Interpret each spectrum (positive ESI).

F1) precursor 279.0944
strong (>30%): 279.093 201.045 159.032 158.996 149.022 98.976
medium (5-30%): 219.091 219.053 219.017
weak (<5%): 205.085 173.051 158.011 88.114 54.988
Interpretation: Composition C18H16OP+; not identified further. Some main peaks are unassigned, so the spectrum may be mixed. Eluted at 0.1 min.

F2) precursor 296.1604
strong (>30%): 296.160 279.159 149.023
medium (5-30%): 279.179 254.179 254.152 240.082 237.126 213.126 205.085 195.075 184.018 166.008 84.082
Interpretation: Small ions: 84.082 C5H10N+. Eluted at 0.2 min.

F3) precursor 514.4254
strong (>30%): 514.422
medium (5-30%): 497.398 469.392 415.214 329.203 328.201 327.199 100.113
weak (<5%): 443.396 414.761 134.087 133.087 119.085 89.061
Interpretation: Small ions: 119.085 C9H11+, 100.113 C6H14N+. Eluted at 1.6 min.

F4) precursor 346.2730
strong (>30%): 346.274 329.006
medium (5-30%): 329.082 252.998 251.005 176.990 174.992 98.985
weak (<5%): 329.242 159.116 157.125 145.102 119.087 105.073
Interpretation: Best ion formula, uncertain: C22H36NO2+. This spectrum alone may not be enough to confirm it. Eluted at 1.6 min.

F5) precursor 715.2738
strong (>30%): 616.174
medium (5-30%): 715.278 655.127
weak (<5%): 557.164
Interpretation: Tentative formulas, best first: C40H43O12+ (72% of fragment height). Eluted at 1.6 min.

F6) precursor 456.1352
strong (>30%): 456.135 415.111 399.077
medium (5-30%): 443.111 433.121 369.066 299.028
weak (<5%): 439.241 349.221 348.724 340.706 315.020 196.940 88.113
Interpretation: No annotation. Eluted at 2.0 min.

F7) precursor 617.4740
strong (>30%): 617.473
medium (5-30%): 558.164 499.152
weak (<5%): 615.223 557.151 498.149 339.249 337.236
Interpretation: Best ion formula, uncertain: C36H66NaO6+. Another ion of the same compound would help confirm this. Eluted at 2.3 min.

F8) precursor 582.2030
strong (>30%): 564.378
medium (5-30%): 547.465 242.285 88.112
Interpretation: Likely siloxane background ion. This scan alone may not settle the call. Eluted at 3.0 min.

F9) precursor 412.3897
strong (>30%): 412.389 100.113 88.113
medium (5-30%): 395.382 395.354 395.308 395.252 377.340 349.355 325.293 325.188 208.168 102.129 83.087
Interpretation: Small ions: 100.113 C6H14N+, 88.113 C5H14N+. Eluted at 3.6 min.

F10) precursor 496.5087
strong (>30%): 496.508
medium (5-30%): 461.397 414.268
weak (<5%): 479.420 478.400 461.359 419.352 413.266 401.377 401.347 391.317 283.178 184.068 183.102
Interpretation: Best ion formula, uncertain: C32H66NO2+. This spectrum alone may not be enough to confirm it. Eluted at 4.0 min.

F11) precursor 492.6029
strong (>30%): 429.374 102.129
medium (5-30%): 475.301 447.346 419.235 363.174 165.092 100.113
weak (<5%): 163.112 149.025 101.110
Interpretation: Small ions: 165.092 C10H13O2+, 102.129 C6H16N+. Eluted at 5.4 min.

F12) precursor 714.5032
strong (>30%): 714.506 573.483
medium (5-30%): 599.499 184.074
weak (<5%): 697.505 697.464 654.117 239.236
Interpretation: Composition C39H73NO8P+; not identified further. This scan alone may not settle the call. Eluted at 6.0 min.

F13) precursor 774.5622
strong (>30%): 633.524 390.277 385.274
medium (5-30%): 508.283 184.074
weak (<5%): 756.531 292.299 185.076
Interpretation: A weak lead: PS O-36:2, C42H80NO9P, [M+H]+. Eluted at 6.7 min.
Fragment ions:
m/z 184.074 C5H15NO4P+
m/z 385.274 C25H37O3+
m/z 390.277 C20H41NO4P+
m/z 633.524 C36H74O6P+ loss of C6H7NO3

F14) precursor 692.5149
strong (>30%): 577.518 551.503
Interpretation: Tentative formulas, best first: C37H76NO6P2+ (87% of fragment height). Eluted at 6.7 min.

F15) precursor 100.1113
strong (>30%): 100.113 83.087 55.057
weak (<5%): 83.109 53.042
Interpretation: Composition C6H14N+; not identified further. This scan alone may not settle the call. Eluted at 6.9 min.

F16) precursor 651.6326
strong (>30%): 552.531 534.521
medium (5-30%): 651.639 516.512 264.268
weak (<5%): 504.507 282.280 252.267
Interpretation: Likely inorganic or metal-containing ion. Eluted at 7.1 min.

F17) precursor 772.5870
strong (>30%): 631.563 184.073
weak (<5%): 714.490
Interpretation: Best ion formula, uncertain: C43H83NO8P+. Class: Glycerophospholipids. This scan alone may not settle the call. Eluted at 7.4 min.
Fragment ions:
m/z 184.073 C5H15NO4P+
m/z 631.563 C41H75O4+ loss of C2H8NO4P

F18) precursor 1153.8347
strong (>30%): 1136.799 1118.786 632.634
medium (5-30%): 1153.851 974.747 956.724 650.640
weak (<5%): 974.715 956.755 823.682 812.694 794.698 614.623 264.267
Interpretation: C60H117N2O18+; most likely C60H113NO18 as [M+NH4]+. No structure assigned. Eluted at 7.9 min.

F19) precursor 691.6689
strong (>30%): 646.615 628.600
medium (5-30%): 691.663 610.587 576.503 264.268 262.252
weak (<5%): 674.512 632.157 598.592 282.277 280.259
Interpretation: Likely inorganic or metal-containing ion. Eluted at 8.1 min.

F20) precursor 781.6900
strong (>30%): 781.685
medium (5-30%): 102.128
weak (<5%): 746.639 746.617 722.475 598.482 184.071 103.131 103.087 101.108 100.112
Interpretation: Small ions: 103.087 C4H11N2O+, 102.128 C6H16N+, 100.112 C6H14N+. Eluted at 8.7 min.

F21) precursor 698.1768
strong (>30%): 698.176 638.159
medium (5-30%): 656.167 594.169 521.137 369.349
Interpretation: Losses from the precursor: C2H4O2 to 638.159. Tentative formulas, best first: C26H36NO21+ (86% of fragment height). If C26H36NO21+: main product ions: 656.167 C24H34NO20+, 638.159 C24H32NO19+, 594.169 C23H32NO17+, 521.137 C17H29O18+. Eluted at 8.8 min.

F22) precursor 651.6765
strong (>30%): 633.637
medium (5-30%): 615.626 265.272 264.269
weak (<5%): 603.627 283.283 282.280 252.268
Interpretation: Best ion formula, uncertain: C42H87N2O2+. Another ion of the same compound would help confirm this. Eluted at 8.9 min.

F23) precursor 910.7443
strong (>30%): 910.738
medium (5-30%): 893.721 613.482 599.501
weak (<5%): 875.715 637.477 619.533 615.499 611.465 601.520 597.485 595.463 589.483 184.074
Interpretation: Losses from the precursor: NH3 to 893.721. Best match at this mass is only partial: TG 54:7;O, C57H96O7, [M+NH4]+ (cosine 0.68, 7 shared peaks). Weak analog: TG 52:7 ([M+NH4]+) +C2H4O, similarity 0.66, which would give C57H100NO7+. Eluted at 9.0 min.

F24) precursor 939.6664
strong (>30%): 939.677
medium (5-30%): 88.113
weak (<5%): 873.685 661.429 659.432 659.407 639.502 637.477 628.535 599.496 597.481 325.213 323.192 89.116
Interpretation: Small ions: 88.113 C5H14N+. Eluted at 9.8 min.

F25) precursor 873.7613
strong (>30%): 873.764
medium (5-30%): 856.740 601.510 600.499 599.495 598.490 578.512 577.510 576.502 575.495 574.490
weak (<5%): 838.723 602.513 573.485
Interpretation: Best ion formula, uncertain: C54H101N2O6+. Another ion of the same compound would help confirm this. Eluted at 10.0 min.
Fragment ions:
m/z 576.502 C36H66NO4+
m/z 577.510 C36H67NO4+•
m/z 600.499 C38H66NO4+
m/z 601.510 C38H67NO4+•
m/z 602.513 C38H68NO4+
m/z 856.740 C54H98NO6+ loss of NH3
m/z 873.764 C54H101N2O6+ precursor

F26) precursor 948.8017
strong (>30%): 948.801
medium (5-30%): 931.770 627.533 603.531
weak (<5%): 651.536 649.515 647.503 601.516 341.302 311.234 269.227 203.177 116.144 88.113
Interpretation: Composition C61H106NO6+; not identified further. This scan alone may not settle the call. Eluted at 10.3 min.

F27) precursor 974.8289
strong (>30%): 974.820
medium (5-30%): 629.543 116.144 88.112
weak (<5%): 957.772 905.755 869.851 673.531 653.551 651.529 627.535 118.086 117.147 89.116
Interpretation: Small ions: 118.086 C5H12NO2+, 116.144 C7H18N+, 88.112 C5H14N+. Eluted at 10.4 min.

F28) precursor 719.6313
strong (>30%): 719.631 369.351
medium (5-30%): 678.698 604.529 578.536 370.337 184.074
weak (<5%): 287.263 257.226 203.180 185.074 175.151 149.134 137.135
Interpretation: Best ion formula, uncertain: C49H83O3+. Eluted at 10.9 min.
Fragment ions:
m/z 203.180 C15H23+
m/z 257.226 C19H29+
m/z 369.351 C27H45+
m/z 719.631 C49H83O3+ precursor

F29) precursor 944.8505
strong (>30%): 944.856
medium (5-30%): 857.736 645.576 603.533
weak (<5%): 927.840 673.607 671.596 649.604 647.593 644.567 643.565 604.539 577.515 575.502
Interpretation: Best ion formula, uncertain: C60H112NO6+. The selected precursor is its M+2 isotope peak. Eluted at 11.0 min.

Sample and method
Sample origin: Homo sapiens
Sample metadata: clinical group: scleroderma, high risk, normal pulmonary pressures; treatment: rest; method: reversed-phase LC-MS, positive mode, QTOF; material: plasma
Title: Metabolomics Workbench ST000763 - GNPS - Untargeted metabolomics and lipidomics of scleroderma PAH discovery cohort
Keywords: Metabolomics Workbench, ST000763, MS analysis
